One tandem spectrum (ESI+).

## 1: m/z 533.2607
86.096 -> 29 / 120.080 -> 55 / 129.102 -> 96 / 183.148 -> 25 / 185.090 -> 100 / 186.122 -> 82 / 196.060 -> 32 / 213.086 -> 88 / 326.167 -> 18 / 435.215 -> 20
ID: Small ions: 86.096 C5H12N+. Commonly read as 86.096 (leucine or isoleucine immonium), though other structures fit. Retention 204 s.

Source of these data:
Source given for the study: food metagenome
Acquired on: maXis
Extract: ethanol-water (19:1)
Strain: conventional ground beef
Method: C18 RP-UHPLC, positive ESI, maXis Impact
Material: ground meat
Title: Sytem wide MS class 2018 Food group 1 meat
